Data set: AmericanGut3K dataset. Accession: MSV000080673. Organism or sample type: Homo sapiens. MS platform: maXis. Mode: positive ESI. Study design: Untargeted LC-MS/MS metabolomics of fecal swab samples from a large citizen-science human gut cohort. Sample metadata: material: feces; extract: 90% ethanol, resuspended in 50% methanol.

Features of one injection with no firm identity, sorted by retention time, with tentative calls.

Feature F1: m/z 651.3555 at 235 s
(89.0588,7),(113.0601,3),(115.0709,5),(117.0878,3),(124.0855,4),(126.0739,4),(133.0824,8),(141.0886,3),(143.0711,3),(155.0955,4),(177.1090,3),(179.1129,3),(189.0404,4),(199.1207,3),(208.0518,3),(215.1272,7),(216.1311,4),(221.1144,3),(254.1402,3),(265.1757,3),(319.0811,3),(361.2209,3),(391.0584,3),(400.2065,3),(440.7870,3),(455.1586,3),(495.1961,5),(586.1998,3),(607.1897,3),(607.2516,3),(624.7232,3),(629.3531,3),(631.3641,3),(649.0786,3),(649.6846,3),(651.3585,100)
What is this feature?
Tentative composition C29H56NaO14+. Another ion of the same compound would help confirm this.

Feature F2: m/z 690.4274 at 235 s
(89.0573,11),(133.0852,24) = C6H13O3+,(177.1087,9),(215.1260,77) = C11H19O4+,(216.1257,4),(221.1318,4) = C17H17+,(241.1415,4) = C13H21O4+,(259.1501,10),(303.1798,15) = C15H27O6+,(347.2097,6),(369.6930,3),(655.3928,8) = C31H59O14+ (H2O + NH3 lost),(673.3932,14),(674.3897,3),(690.4254,100) = C31H64NO15+ (precursor)
Best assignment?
Tentative composition C31H64NO15+. Another ion of the same compound would help confirm this.

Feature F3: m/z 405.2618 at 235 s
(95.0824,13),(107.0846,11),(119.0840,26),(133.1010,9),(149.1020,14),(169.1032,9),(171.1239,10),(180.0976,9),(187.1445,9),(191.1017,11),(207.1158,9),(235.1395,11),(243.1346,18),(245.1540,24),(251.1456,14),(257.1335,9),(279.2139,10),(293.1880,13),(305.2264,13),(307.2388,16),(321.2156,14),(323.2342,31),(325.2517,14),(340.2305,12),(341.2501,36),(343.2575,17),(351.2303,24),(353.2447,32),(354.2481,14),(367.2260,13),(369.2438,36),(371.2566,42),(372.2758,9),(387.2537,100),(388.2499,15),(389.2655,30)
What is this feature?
Tentative composition C24H37O5+.

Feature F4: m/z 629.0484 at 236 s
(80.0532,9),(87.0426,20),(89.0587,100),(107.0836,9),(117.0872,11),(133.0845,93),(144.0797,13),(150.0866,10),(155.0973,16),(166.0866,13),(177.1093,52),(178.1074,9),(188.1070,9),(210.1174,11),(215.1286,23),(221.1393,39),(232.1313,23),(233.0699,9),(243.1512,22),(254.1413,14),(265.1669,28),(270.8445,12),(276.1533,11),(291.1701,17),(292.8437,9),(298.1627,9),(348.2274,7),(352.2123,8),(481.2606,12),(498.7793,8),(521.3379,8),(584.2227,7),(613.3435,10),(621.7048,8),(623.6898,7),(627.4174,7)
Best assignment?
Fragments with one fitting formula: 144.0797 C10H10N+, 89.0587 C4H9O2+.

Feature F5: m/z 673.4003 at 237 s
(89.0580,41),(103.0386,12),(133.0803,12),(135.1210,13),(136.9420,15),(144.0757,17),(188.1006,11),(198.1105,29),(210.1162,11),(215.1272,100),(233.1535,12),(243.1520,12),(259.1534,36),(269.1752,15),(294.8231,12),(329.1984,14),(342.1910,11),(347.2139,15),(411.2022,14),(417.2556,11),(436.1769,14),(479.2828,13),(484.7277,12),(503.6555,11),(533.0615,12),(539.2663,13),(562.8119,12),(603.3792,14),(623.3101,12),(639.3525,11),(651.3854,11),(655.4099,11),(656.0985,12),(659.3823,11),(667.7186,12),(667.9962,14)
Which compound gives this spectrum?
Tentative composition C31H61O15+. A better scan would help confirm this. Much of the strong signal is not assigned to this ion.

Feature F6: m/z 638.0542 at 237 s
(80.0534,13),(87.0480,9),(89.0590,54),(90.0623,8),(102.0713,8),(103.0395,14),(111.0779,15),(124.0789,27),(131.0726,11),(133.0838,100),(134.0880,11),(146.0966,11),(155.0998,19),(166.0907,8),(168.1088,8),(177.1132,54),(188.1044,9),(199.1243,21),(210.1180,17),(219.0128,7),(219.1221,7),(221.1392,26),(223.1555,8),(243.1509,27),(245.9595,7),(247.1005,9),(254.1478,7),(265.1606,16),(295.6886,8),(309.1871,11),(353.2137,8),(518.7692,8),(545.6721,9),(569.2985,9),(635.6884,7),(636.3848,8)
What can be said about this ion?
Fragments with one fitting formula: 146.0966 C10H12N+, 103.0395 C4H7O3+, 89.0590 C4H9O2+.

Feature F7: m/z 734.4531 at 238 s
(79.0534,2) = C6H7+,(83.0478,3),(89.0577,5),(133.0861,17) = C6H13O3+,(177.1126,6),(197.1173,8) = C11H17O3+,(204.1349,2),(215.0940,3),(215.1266,43) = C11H19O4+,(216.1273,6),(217.1300,2),(227.1322,2),(254.1465,2),(259.1515,11),(260.1575,4),(261.1624,3) = C20H21+,(298.1615,2),(303.1807,6) = C15H27O6+,(317.2065,3),(329.1599,3) = C16H25O7+,(329.1913,2) = C24H25O+,(340.0997,2),(347.2068,5) = C17H31O7+,(391.2473,2) = C23H35O5+,(418.2478,3),(529.3103,2),(641.3805,2),(661.2883,3),(666.5075,3),(697.3744,3),(699.4128,4) = C33H63O15+ (H2O + NH3 lost),(717.4208,8) = C33H65O16+ (NH3 lost),(718.4333,4),(731.9216,2),(732.3321,2),(734.4554,100) = C33H68NO16+ (precursor)
Identity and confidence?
Likely formula C33H64O16 ([M+NH4]+, ion C33H68NO16+).
Chance of each structure for C33H64O16 [M+NH4]+: 0.19 O=C(O)CCCCCCCC(=O)OCCOCCOCCOCCOCCOCCOCCOCCOCCOCCOCCOCCO (in silico); 0.81 not listed

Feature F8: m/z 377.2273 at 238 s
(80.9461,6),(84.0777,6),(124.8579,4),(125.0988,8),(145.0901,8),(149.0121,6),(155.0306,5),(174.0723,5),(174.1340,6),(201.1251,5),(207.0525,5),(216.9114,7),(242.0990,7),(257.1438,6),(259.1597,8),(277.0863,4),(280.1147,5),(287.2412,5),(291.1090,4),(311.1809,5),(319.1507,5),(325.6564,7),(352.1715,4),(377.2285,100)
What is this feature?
Tentative composition C20H34NaO5+. A better scan would help confirm this.

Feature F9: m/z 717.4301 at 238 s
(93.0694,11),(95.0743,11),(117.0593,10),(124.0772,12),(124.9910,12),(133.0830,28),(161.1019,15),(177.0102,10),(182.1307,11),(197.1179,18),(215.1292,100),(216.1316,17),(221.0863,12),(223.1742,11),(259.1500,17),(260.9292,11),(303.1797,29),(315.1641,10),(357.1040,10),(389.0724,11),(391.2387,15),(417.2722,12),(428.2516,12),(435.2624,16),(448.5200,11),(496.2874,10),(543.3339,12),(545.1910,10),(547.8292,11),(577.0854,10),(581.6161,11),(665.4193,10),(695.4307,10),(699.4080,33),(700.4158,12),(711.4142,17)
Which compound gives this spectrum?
Tentative composition C33H65O16+. A better scan would help confirm this.

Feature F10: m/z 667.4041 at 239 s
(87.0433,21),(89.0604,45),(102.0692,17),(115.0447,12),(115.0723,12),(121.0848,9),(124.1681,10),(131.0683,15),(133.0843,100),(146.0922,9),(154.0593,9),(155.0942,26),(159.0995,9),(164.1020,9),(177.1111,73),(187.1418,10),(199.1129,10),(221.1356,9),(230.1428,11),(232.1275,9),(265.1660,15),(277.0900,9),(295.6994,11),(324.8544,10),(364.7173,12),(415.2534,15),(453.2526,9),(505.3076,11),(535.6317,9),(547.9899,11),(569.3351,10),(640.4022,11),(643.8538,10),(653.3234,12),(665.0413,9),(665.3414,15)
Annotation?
Fragments with one fitting formula: 121.0848 C5H13O3+, 89.0604 C4H9O2+, 87.0433 C4H7O2+.

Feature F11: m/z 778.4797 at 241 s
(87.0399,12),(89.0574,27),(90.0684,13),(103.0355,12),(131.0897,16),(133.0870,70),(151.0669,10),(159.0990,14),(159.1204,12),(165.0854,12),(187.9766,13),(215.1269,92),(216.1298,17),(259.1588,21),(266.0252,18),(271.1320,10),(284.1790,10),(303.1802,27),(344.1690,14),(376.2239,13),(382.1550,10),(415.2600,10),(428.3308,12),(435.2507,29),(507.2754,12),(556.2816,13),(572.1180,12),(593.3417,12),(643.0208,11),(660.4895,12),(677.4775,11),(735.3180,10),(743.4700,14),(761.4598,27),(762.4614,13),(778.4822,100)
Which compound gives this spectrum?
The ion is C35H72NO17+. A better scan would help confirm this.

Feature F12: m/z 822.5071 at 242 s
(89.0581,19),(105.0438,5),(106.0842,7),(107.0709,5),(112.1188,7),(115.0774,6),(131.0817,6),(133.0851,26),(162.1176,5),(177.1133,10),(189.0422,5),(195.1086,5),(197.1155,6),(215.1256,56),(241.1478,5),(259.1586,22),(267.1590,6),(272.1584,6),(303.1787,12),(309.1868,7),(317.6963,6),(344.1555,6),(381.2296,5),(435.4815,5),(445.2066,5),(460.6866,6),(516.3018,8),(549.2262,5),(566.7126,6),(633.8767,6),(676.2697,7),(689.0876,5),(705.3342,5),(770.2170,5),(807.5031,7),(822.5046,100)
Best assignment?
Tentative composition C37H76NO18+. A better scan would help confirm this.

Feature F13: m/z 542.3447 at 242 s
(80.0525,16),(87.0433,15) = C4H7O2+,(89.0584,91),(99.0880,7),(102.0680,16),(124.0786,22),(128.0689,7) = C4H11NNaO2+,(133.0854,100),(140.0639,9),(146.0925,31),(155.0983,17),(161.1193,7),(165.1495,7),(166.0889,17),(168.1118,17),(177.1116,55),(178.1163,7),(188.1022,24),(196.1301,9) = C9H19NNaO2+,(199.1316,92) = C11H19O3+,(200.1345,12),(210.1211,7),(221.1397,11),(232.1077,9),(233.0679,10) = C12H11NO4+•,(243.1511,14),(254.1434,14),(265.1657,18) = C12H25O6+,(271.1743,8),(275.1396,11),(279.8148,11),(375.1916,9),(466.8468,7),(507.3187,11),(511.6248,7),(542.3526,21)
What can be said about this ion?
Tentative composition C30H49NNaO6+. Another ion of the same compound would help confirm this.

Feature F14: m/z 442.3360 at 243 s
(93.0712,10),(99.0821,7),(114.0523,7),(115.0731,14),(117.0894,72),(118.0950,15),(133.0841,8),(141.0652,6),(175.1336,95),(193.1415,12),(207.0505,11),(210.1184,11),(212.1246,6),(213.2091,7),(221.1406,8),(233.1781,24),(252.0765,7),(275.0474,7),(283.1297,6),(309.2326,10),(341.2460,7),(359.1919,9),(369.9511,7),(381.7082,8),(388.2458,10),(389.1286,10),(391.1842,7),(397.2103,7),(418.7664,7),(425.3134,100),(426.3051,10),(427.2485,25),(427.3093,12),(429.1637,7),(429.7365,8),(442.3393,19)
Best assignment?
Tentative composition C21H48NO8+. A better scan would help confirm this.

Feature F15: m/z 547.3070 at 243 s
(80.0543,5),(87.0433,12) = C4H7O2+,(89.0594,65) = C4H9O2+,(102.0648,22),(124.0800,21),(133.0853,60) = C6H13O3+,(135.0682,5),(144.0777,24),(146.0937,16),(155.0954,10),(164.1020,7),(168.1052,14),(176.7889,5),(177.1118,27),(190.1290,6),(195.2138,5),(199.1291,13),(210.1173,9),(221.1335,15),(233.2373,7),(235.7819,6),(243.1484,6),(253.1437,7) = C14H21O4+,(265.1621,11),(287.1704,5),(311.1153,5),(350.1823,5),(459.2795,6) = C20H43O11+ (C7H4 lost),(461.2130,5),(477.9190,7),(479.7775,5),(526.2706,5),(527.1929,7),(544.3098,8),(545.3403,6),(547.3063,100) = C27H47O11+ (precursor)
Identity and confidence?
Tentative composition C27H47O11+. A better scan would help confirm this.
